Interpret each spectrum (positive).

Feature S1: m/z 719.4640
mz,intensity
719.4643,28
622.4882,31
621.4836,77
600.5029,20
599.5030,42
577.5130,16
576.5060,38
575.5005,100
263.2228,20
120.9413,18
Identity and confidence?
Ion formula probably C39H69NaO8P+. A better scan would help confirm this. tR 7.0 min.

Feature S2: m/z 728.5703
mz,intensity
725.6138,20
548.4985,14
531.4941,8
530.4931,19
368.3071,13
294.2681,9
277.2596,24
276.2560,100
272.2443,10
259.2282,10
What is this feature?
Ion formula probably C41H78NO9+. A better scan would help confirm this. tR 7.1 min.

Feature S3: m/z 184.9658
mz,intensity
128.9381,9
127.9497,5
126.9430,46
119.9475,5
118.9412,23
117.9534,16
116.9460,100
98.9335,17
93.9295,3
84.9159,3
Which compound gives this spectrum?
Reads as inorganic or metal-containing ion. Estimated probability 0.80. tR 9.3 min.

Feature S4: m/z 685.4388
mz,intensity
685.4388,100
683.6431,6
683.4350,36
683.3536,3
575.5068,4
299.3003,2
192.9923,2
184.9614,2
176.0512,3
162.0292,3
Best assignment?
Ion formula probably C42H63NaO4P+. Another ion of the same compound would help confirm this. tR 8.4 min.

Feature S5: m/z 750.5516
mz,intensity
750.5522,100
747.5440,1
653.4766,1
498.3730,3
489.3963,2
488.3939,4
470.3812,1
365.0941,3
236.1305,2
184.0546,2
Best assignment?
Ion formula probably C43H76NO9+. A better scan would help confirm this. tR 7.1 min.

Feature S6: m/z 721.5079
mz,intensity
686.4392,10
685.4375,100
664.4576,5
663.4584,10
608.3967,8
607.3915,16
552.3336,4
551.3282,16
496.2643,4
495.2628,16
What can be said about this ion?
Ion formula probably C44H70N2O4P+. Another ion of the same compound would help confirm this. Much of the strong signal is not assigned to this ion. tR 8.5 min.

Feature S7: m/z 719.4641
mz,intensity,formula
719.4660,17,precursor
622.4869,20,
621.4847,43,C39H66NaO4+
601.5179,8,
600.5089,14,
599.5043,25,
460.3617,11,
385.2257,21,
384.2213,100,
286.2408,8,
What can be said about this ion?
Probably PA 36:4, C39H69O8P, as [M+Na]+. A better scan would help confirm this. Estimated probability 0.87. tR 6.5 min.

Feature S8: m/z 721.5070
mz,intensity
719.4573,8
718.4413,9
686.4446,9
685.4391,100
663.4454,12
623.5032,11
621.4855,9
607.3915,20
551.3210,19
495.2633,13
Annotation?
Ion formula probably C44H70N2O4P+. Another ion of the same compound would help confirm this. Much of the strong signal is not assigned to this ion. tR 8.6 min.

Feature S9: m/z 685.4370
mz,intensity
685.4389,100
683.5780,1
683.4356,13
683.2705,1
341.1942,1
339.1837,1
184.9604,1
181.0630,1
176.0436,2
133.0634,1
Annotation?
Ion formula probably C42H63NaO4P+. Another ion of the same compound would help confirm this. tR 8.4 min.

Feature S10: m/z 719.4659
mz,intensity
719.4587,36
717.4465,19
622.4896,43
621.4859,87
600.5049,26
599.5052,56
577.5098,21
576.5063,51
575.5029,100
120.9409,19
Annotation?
Ion formula probably C39H69NaO8P+. A better scan would help confirm this. tR 7.1 min.

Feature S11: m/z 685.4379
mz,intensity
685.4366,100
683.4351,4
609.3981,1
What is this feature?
Ion formula C42H63NaO4P+; adduct and structure open. Another ion of the same compound would help confirm this. tR 8.5 min.

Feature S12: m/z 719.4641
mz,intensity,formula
719.4644,29,precursor
717.4447,18,
622.4903,30,
621.4867,63,C39H66NaO4+
600.5065,22,
599.5027,48,C37H68NaO4+
576.5026,42,
575.5019,100,
460.3613,17,
120.9399,15,
Annotation?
Ion formula probably C39H69NaO8P+. Likely class: Glycerophospholipids. A better scan would help confirm this. Estimated probability 0.88. tR 7.0 min.

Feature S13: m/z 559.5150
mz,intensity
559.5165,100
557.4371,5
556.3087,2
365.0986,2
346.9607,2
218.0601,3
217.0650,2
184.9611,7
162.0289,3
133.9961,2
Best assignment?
Reads as inorganic or metal-containing ion. A better scan would help confirm this. Estimated probability 0.78. tR 8.6 min.

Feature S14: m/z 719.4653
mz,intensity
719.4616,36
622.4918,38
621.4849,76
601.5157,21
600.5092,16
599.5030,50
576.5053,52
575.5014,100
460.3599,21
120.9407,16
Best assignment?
Ion formula probably C39H69NaO8P+. A better scan would help confirm this. tR 7.1 min.

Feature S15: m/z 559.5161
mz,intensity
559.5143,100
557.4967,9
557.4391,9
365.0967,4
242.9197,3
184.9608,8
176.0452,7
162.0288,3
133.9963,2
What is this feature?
Reads as inorganic or metal-containing ion. A better scan would help confirm this. Estimated probability 0.77. tR 8.4 min.

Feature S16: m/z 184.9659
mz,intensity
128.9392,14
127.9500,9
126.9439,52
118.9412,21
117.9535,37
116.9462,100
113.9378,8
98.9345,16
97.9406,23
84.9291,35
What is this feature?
Reads as inorganic or metal-containing ion. Estimated probability 0.80. tR 9.4 min.

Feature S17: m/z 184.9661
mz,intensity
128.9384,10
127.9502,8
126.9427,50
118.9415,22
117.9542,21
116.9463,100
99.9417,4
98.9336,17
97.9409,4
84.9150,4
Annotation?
Reads as inorganic or metal-containing ion. Estimated probability 0.80. tR 9.4 min.

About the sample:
Source given for the study: Several mushrooms species
Acquired on: impact HD
Study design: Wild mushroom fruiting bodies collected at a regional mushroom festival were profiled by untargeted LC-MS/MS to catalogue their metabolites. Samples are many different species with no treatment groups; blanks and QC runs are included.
Material: mushroom fruiting body tissue
Setting: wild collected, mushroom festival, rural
Extract: methanol
Study: Mount Pisgah Mushrooms 2019 Samples
